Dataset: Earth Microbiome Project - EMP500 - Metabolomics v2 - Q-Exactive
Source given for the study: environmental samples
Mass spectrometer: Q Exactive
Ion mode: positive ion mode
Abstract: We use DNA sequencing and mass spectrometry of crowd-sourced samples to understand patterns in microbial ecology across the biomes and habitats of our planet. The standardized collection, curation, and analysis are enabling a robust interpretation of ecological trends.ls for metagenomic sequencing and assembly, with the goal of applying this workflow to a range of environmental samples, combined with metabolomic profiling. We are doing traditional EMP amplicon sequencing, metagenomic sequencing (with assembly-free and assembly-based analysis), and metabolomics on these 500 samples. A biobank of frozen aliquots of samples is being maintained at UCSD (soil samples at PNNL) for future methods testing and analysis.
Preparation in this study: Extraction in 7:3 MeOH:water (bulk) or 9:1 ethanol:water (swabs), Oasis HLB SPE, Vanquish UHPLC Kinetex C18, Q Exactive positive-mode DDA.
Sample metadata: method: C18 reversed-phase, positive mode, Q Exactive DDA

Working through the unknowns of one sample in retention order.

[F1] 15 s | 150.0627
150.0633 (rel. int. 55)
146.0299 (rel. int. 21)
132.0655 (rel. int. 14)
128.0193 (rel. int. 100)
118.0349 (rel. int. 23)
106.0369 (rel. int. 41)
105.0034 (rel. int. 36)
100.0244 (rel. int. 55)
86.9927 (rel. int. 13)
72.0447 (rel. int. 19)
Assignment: Small ions: 72.0447 C3H6NO+.

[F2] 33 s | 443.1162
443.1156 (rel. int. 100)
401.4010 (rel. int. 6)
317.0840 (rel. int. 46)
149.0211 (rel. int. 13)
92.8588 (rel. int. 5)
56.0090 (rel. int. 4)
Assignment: [M+Na]+ of C17H24O12; probably Cc1occc(=O)c1OC1OC(COC2OCC(O)(CO)C2O)C(O)C(O)C1O or a near isomer. (p = 0.74).
Peak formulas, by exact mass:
- m/z 149.0211 C6H6NaO3+
- m/z 317.0840 C11H18NaO9+
- m/z 443.1156 C17H24NaO12+ precursor
Candidates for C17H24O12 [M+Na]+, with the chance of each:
- Cc1occc(=O)c1OC1OC(COC2OCC(O)(CO)C2O)C(O)C(O)C1O, p=0.35
- Cc1occc(=O)c1OC1OC(COC2OCC(O)C(O)C2O)C(O)C(O)C1O, p=0.23
- Cc1oc(=O)ccc1OC1OC(COC2OCC(O)(CO)C2O)C(O)C(O)C1O, p=0.23
- Cc1occc(=O)c1OC1OC(CO)C(O)C(O)C1OC1OCC(O)(CO)C1O, p=0.05
- something else, p=0.14

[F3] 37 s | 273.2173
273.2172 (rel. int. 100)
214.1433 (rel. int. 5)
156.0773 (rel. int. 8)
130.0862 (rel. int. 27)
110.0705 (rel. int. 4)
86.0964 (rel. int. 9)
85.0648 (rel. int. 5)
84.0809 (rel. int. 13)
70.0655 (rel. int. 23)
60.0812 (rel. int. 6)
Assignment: Tentative composition C14H29N2O3+. Likely class: Carboxylic acids and derivatives. (p = 0.79).
Peak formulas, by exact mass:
- m/z 60.0812 C3H10N+
- m/z 70.0655 C4H8N+
- m/z 84.0809 C5H10N+
- m/z 85.0648 C5H9O+
- m/z 86.0964 C5H12N+
- m/z 130.0862 C6H12NO2+
- m/z 214.1433 C11H20NO3+ (loss of C3H9N)
- m/z 273.2172 C14H29N2O3+ precursor

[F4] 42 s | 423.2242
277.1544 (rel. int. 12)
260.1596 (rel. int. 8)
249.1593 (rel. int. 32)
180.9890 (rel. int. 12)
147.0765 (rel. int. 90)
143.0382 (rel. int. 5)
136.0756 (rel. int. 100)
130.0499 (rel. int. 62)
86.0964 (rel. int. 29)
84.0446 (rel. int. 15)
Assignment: [M+H]+ of C20H30N4O6; a weak lead is Tyr-Leu-Gln, CC(C)CC(NC(=O)C(N)Cc1ccc(O)cc1)C(=O)NC(CCC(N)=O)C(=O)O or something close to it. Likely class: Polypeptides. (p = 0.52).
Peak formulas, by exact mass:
- m/z 84.0446 C4H6NO+
- m/z 86.0964 C5H12N+
- m/z 130.0499 C5H8NO3+
- m/z 136.0756 C8H10NO+
- m/z 147.0765 C5H11N2O3+
- m/z 249.1593 C14H21N2O2+
- m/z 260.1596 C11H22N3O4+
- m/z 277.1544 C15H21N2O3+
Candidates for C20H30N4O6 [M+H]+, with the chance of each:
- Tyr-Leu-Gln, CC(C)CC(NC(=O)C(N)Cc1ccc(O)cc1)C(=O)NC(CCC(N)=O)C(=O)O, p=0.18
- something else, p=0.82

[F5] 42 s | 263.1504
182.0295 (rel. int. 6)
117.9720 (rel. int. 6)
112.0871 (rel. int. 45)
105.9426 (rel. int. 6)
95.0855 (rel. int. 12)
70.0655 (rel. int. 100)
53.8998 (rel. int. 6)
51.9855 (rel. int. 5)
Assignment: Ranked ion formulas (unconfirmed): C13H19N4O2+ 0.61. If C13H19N4O2+: fragments: 112.0871 C5H10N3+, 95.0855 C7H11+, 70.0655 C4H8N+.

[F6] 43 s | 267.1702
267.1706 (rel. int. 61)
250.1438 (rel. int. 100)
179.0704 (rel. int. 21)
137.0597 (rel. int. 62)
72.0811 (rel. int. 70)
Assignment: [M+H]+ of C14H22N2O3; best candidate, uncertain: COc1cc(CCC(=O)NCCCCN)ccc1O. Likely class: Phenols. (p = 0.69).
Peak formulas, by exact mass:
- m/z 72.0811 C4H10N+
- m/z 137.0597 C8H9O2+
- m/z 179.0704 C10H11O3+ (loss of C4H12N2)
- m/z 250.1438 C14H20NO3+ (loss of NH3)
- m/z 267.1706 C14H23N2O3+ precursor
Candidates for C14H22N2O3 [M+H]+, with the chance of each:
- COc1cc(CCC(=O)NCCCCN)ccc1O, p=0.69
- something else, p=0.31

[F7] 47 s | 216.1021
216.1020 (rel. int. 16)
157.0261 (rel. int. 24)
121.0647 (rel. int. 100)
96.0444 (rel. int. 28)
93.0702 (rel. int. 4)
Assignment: Ion C13H14NO2+, likely [M+H]+ of C13H13NO2; structure open. (p = 0.81).
Peak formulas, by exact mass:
- m/z 93.0702 C7H9+
- m/z 96.0444 C5H6NO+
- m/z 121.0647 C8H9O+ (loss of C5H5NO)
- m/z 216.1020 C13H14NO2+ precursor

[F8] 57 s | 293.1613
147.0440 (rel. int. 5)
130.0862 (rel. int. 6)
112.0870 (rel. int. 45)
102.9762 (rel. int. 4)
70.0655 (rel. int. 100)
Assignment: Small ions: 130.0862 C6H12NO2+, 112.0870 C5H10N3+, 70.0655 C4H8N+. Often a marker: 70.0655 (proline immonium); isomers are possible. Ranked ion formulas (unconfirmed): C14H21N4O3+ 0.16.

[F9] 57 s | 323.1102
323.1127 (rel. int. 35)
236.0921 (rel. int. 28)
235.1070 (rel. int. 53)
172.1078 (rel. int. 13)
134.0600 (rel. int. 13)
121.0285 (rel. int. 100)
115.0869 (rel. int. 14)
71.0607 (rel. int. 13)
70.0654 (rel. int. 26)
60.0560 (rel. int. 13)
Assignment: Small ions: 172.1078 C7H14N3O2+, 115.0869 C5H11N2O+, 71.0607 C3H7N2+, 70.0654 C4H8N+. Often a marker: 70.0654 (proline immonium); isomers are possible.

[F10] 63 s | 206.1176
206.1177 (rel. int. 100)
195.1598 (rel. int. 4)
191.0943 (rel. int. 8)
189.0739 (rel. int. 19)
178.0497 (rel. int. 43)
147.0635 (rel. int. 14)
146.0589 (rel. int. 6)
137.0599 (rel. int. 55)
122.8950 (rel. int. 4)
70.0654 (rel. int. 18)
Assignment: Composition C12H16NO2+; not identified further. A better scan would help confirm this. (p = 0.98).
Peak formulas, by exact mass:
- m/z 70.0654 C4H8N+
- m/z 137.0599 C8H9O2+ (loss of C4H7N)
- m/z 191.0943 C11H13NO2+•
- m/z 206.1177 C12H16NO2+ precursor

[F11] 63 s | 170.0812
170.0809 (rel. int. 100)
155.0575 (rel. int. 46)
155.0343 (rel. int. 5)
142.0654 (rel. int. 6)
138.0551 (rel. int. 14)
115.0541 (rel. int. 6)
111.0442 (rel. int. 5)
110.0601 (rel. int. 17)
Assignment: Ion C8H12NO3+, likely [M+H]+ of C8H11NO3; structure open. (p = 0.88).
Peak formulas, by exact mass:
- m/z 110.0601 C6H8NO+ (loss of C2H4O2)
- m/z 111.0442 C6H7O2+ (loss of C2H5NO)
- m/z 138.0551 C7H8NO2+ (loss of CH4O)
- m/z 155.0575 C7H9NO3+•
- m/z 170.0809 C8H12NO3+ precursor

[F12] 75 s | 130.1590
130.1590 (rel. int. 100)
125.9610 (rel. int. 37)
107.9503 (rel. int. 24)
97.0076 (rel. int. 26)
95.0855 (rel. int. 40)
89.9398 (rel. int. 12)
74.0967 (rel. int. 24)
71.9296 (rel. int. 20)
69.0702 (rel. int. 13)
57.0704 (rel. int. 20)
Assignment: Tentative composition C8H20N+.

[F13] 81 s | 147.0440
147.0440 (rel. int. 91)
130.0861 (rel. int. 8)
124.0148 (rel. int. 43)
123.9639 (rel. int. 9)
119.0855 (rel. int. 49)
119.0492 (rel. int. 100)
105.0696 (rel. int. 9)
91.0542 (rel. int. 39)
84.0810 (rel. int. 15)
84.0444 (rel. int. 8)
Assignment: Losses from the precursor: CO to 119.0492. Small ions: 91.0542 C7H7+, 84.0810 C5H10N+, 84.0444 C4H6NO+. Often a marker: 91.0542 (benzyl or tropylium), 84.0810 (lysine or pipecolate immonium); isomers are possible.

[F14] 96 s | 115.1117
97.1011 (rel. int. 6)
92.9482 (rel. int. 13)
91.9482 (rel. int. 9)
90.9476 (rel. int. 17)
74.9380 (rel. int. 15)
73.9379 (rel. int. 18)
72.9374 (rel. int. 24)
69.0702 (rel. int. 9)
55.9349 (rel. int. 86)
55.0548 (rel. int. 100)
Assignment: Composition C7H15O+; not identified further. May be an in-source fragment. Some main peaks are unassigned, so the spectrum may be mixed.

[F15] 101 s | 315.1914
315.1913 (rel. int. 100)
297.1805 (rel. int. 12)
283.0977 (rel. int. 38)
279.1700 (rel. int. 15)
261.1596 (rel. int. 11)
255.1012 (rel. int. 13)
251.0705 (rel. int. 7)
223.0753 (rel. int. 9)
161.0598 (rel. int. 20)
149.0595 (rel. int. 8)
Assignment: Tentative composition C15H27N2O5+. This ion alone may not settle the call. (p = 0.59).
Peak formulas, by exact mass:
- m/z 149.0595 C9H9O2+
- m/z 161.0598 C10H9O2+
- m/z 261.1596 C15H21N2O2+ (loss of 3 H2O)
- m/z 279.1700 C15H23N2O3+ (loss of 2 H2O)
- m/z 297.1805 C15H25N2O4+ (loss of H2O)
- m/z 315.1913 C15H27N2O5+ precursor

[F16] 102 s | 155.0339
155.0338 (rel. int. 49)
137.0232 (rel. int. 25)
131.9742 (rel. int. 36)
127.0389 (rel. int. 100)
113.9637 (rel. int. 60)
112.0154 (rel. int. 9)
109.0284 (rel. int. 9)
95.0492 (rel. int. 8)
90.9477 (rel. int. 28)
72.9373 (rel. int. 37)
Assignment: Ion C7H7O4+, likely [M+H]+ of C7H6O4; structure open.

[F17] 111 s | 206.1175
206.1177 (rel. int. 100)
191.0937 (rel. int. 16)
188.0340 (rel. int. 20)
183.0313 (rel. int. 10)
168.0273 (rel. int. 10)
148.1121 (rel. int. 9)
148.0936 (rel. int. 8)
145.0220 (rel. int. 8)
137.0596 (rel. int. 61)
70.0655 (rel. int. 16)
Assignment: Ion C12H16NO2+, likely [M+H]+ of C12H15NO2; structure open. A better scan would help confirm this. (p = 0.81).
Peak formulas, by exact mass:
- m/z 70.0655 C4H8N+
- m/z 137.0596 C8H9O2+ (loss of C4H7N)
- m/z 148.1121 C10H14N+ (loss of C2H2O2)
- m/z 191.0937 C11H13NO2+•
- m/z 206.1177 C12H16NO2+ precursor

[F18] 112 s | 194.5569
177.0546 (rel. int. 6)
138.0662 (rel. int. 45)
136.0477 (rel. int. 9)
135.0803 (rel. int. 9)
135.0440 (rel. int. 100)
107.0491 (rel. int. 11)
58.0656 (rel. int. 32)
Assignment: Not annotated.

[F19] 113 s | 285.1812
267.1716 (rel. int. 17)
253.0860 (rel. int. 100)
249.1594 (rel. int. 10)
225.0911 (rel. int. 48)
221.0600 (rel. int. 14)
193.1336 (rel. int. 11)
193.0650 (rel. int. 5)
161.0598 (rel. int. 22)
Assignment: Composition C14H25N2O4+; not identified further. A better scan would help confirm this. Some main peaks are unassigned, so the spectrum may be mixed.

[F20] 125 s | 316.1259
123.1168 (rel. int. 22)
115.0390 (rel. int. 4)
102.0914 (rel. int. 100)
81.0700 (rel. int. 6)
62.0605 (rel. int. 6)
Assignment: Tentative composition C18H19O5+. What was isolated is the M+1 isotope of that ion.

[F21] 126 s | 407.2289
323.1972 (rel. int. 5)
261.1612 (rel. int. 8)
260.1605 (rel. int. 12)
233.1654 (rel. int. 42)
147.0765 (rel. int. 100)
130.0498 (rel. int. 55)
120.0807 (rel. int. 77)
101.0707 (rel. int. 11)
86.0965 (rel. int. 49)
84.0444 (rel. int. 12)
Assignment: [M+H]+ of C20H30N4O5; a weak lead is Phe-Leu-Gln, CC(C)CC(NC(=O)C(N)Cc1ccccc1)C(=O)NC(CCC(N)=O)C(=O)O or something close to it. Likely class: Polypeptides. (p = 0.53).
Peak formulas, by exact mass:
- m/z 84.0444 C4H6NO+
- m/z 86.0965 C5H12N+
- m/z 101.0707 C4H9N2O+
- m/z 120.0807 C8H10N+
- m/z 130.0498 C5H8NO3+
- m/z 147.0765 C5H11N2O3+
- m/z 233.1654 C14H21N2O+
- m/z 260.1605 C11H22N3O4+
- m/z 323.1972 C17H27N2O4+ (loss of C3H4N2O)
Candidates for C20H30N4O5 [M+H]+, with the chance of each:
- Phe-Leu-Gln, CC(C)CC(NC(=O)C(N)Cc1ccccc1)C(=O)NC(CCC(N)=O)C(=O)O, p=0.41
- Phe-Ile-Gln, CCC(C)C(NC(=O)C(N)Cc1ccccc1)C(=O)NC(CCC(N)=O)C(=O)O, p=0.08
- something else, p=0.51

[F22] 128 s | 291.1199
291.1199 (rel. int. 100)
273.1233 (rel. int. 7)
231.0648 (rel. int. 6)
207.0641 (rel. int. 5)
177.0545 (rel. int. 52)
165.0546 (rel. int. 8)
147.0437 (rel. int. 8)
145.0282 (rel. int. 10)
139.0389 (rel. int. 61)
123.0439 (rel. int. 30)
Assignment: Tentative composition C14H20NaO5+. (p = 0.56).
Peak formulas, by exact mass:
- m/z 123.0439 C7H7O2+
- m/z 139.0389 C7H7O3+
- m/z 145.0282 C9H5O2+
- m/z 147.0437 C9H7O2+
- m/z 165.0546 C9H9O3+
- m/z 177.0545 C10H9O3+
- m/z 291.1199 C14H20NaO5+ precursor

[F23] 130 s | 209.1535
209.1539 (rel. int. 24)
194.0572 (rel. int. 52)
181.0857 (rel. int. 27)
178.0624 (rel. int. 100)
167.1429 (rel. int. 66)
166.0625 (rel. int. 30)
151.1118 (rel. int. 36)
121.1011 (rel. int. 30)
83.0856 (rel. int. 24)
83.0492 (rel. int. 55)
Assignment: Ion C13H21O2+, likely [M+H]+ of C13H20O2; structure open. (p = 0.80).
Peak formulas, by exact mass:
- m/z 83.0492 C5H7O+
- m/z 83.0856 C6H11+
- m/z 121.1011 C9H13+ (loss of C4H8O2)
- m/z 151.1118 C10H15O+ (loss of C3H6O)
- m/z 167.1429 C11H19O+ (loss of C2H2O)
- m/z 209.1539 C13H21O2+ precursor
Candidates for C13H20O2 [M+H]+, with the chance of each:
- CC(=O)C=CC12OC1(C)CCCC2(C)C, p=0.18
- hydroxy-beta-ionone, CC(=O)C=CC1=C(C)CC(O)CC1(C)C, p=0.07
- something else, p=0.75

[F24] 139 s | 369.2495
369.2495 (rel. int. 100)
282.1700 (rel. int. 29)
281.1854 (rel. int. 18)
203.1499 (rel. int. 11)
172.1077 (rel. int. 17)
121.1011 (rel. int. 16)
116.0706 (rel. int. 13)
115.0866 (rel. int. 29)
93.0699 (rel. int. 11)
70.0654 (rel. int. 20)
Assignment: Ion C18H33N4O4+, likely [M+H]+ of C18H32N4O4; structure open. (p = 0.78).
Peak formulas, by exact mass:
- m/z 70.0654 C4H8N+
- m/z 93.0699 C7H9+
- m/z 115.0866 C5H11N2O+
- m/z 116.0706 C5H10NO2+
- m/z 121.1011 C9H13+
- m/z 172.1077 C7H14N3O2+
- m/z 203.1499 C8H19N4O2+
- m/z 281.1854 C15H25N2O3+ (loss of C3H8N2O)
- m/z 282.1700 C15H24NO4+ (loss of C3H9N3)
- m/z 369.2495 C18H33N4O4+ precursor

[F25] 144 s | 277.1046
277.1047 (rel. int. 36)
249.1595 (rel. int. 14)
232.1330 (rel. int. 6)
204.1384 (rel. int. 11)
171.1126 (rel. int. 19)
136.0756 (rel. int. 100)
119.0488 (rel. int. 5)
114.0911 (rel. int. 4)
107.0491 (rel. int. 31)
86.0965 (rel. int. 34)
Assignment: Small ions: 171.1126 C8H15N2O2+, 136.0756 C8H10NO+, 107.0491 C7H7O+, 86.0965 C5H12N+. Often a marker: 136.0756 (tyrosine immonium), 86.0965 (leucine or isoleucine immonium); isomers are possible. Ranked ion formulas (unconfirmed): C11H21N2O2S2+ 0.10; C11H13N6O3+ 0.09.

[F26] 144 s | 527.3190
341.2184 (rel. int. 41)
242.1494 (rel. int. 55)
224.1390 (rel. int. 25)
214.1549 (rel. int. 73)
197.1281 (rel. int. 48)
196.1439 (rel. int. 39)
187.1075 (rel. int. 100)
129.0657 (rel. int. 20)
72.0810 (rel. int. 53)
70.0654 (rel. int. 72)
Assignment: Ion C24H43N6O7+, likely [M+H]+ of C24H42N6O7; structure open. (p = 0.85).
Peak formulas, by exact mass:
- m/z 70.0654 C4H8N+
- m/z 72.0810 C4H10N+
- m/z 129.0657 C5H9N2O2+
- m/z 187.1075 C8H15N2O3+
- m/z 196.1439 C10H18N3O+
- m/z 197.1281 C10H17N2O2+
- m/z 214.1549 C10H20N3O2+
- m/z 224.1390 C11H18N3O2+
- m/z 242.1494 C11H20N3O3+
- m/z 341.2184 C16H29N4O4+

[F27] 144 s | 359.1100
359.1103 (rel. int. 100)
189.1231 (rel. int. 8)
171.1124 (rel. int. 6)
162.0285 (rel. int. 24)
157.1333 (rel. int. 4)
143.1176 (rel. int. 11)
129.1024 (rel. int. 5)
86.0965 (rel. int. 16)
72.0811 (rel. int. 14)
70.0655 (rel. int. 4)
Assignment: Small ions: 171.1124 C8H15N2O2+, 157.1333 C8H17N2O+, 143.1176 C7H15N2O+, 129.1024 C6H13N2O+, 86.0965 C5H12N+, 72.0811 C4H10N+, 70.0655 C4H8N+. Often a marker: 86.0965 (leucine or isoleucine immonium); isomers are possible.

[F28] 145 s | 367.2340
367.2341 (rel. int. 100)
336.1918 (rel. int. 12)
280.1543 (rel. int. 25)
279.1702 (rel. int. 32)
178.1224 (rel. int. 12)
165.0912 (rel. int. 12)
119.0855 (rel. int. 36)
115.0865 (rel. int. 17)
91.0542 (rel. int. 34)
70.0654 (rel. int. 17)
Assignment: Tentative composition C18H31N4O4+. (p = 0.52).
Peak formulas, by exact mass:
- m/z 70.0654 C4H8N+
- m/z 91.0542 C7H7+
- m/z 115.0865 C5H11N2O+
- m/z 119.0855 C9H11+
- m/z 165.0912 C10H13O2+
- m/z 178.1224 C11H16NO+
- m/z 279.1702 C15H23N2O3+ (loss of C3H8N2O)
- m/z 280.1543 C15H22NO4+ (loss of C3H9N3)
- m/z 336.1918 C17H26N3O4+ (loss of CH5N)
- m/z 367.2341 C18H31N4O4+ precursor

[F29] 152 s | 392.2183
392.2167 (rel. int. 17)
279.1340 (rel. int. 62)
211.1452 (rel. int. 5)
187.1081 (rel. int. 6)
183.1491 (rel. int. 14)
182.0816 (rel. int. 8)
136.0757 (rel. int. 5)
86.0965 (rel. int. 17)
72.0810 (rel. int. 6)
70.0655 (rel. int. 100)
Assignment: [M+H]+ of C20H29N3O5; a weak lead is Ile-Pro-Tyr, CCC(C)C(N)C(=O)N1CCCC1C(=O)NC(Cc1ccc(O)cc1)C(=O)O or something close to it. Likely class: Carboxylic acids and derivatives. (p = 0.53).
Peak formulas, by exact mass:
- m/z 70.0655 C4H8N+
- m/z 72.0810 C4H10N+
- m/z 86.0965 C5H12N+
- m/z 136.0757 C8H10NO+
- m/z 182.0816 C9H12NO3+
- m/z 183.1491 C10H19N2O+
- m/z 187.1081 C8H15N2O3+
- m/z 279.1340 C14H19N2O4+
- m/z 392.2167 C20H30N3O5+ precursor
Candidates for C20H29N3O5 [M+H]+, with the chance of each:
- Ile-Pro-Tyr, CCC(C)C(N)C(=O)N1CCCC1C(=O)NC(Cc1ccc(O)cc1)C(=O)O, p=0.29
- Leu-Pro-Tyr, CC(C)CC(N)C(=O)N1CCCC1C(=O)NC(Cc1ccc(O)cc1)C(=O)O, p=0.15
- something else, p=0.56

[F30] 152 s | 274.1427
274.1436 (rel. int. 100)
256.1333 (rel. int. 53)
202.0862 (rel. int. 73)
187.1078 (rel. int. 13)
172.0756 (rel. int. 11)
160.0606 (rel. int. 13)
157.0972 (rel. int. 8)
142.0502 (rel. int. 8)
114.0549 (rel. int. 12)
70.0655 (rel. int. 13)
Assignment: Ion C16H20NO3+, likely [M+H]+ of C16H19NO3; structure open. Likely class: Quinolines and derivatives. (p = 0.78).
Peak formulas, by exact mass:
- m/z 70.0655 C4H8N+
- m/z 114.0549 C5H8NO2+
- m/z 142.0502 C6H8NO3+
- m/z 172.0756 C11H10NO+
- m/z 202.0862 C12H12NO2+ (loss of C4H8O)
- m/z 256.1333 C16H18NO2+ (loss of H2O)
- m/z 274.1436 C16H20NO3+ precursor
Candidates, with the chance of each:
- Edulinine, COc1c(CC(O)C(C)(C)O)c(=O)n(C)c2ccccc12 as [M+H-H2O]+, p=0.08
- Orijanone, COc1c(CC(=O)C(C)C)c(=O)n(C)c2ccccc12 as [M+H]+, p=0.07
- COc1c2c(nc3c(C)cccc13)OC(C(C)(C)O)C2 as [M+H]+ (in silico), p=0.04
- COc1c(CC2OC2(C)C)c(=O)n(C)c2ccccc12 as [M+H]+, p=0.04
- something else, p=0.77

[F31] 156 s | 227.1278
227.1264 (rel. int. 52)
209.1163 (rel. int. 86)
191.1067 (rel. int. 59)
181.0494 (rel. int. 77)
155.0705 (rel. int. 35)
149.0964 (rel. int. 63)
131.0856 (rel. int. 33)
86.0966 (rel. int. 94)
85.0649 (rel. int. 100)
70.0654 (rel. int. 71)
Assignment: Losses from the precursor: H2O to 209.1163, 2 H2O to 191.1067. Small ions: 155.0705 C8H11O3+, 149.0964 C10H13O+, 86.0966 C5H12N+, 85.0649 C5H9O+, 70.0654 C4H8N+. Often a marker: 86.0966 (leucine or isoleucine immonium), 70.0654 (proline immonium); isomers are possible.

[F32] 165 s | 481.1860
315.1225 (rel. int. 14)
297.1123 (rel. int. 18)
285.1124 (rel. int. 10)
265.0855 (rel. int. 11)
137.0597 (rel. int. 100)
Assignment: Tentative composition C27H29O8+. (p = 0.86).
Peak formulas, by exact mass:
- m/z 137.0597 C8H9O2+
- m/z 265.0855 C17H13O3+
- m/z 285.1124 C17H17O4+
- m/z 297.1123 C18H17O4+
- m/z 315.1225 C18H19O5+

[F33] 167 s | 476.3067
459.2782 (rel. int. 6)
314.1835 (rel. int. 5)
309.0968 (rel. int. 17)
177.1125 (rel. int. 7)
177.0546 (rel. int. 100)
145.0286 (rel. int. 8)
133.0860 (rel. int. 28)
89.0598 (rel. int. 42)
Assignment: [M+NH4]+ of C20H42O11; best candidate, uncertain: decaethylene glycol, OCCOCCOCCOCCOCCOCCOCCOCCOCCOCCO. Likely class: Organooxygen compounds. (p = 0.67).
Peak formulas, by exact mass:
- m/z 89.0598 C4H9O2+
- m/z 133.0860 C6H13O3+
- m/z 145.0286 C9H5O2+
- m/z 177.0546 C10H9O3+
- m/z 177.1125 C8H17O4+
Candidates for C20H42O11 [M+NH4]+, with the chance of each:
- decaethylene glycol, OCCOCCOCCOCCOCCOCCOCCOCCOCCOCCO, p=0.67
- something else, p=0.33

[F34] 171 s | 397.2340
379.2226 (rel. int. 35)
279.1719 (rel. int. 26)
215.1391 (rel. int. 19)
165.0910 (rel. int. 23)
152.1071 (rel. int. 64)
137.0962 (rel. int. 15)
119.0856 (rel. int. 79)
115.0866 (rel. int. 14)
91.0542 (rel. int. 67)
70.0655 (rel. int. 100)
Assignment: Losses from the precursor: H2O to 379.2226. Ranked ion formulas (unconfirmed): C20H33N2O6+ 0.79. The first would be C20H32N2O6 as [M+H]+. If C20H33N2O6+: fragments: 379.2226 C20H31N2O5+, 215.1391 C10H19N2O3+, 165.0910 C10H13O2+, 152.1071 C9H14NO+, 137.0962 C9H13O+, 119.0856 C9H11+, 115.0866 C5H11N2O+, 91.0542 C7H7+, 70.0655 C4H8N+.
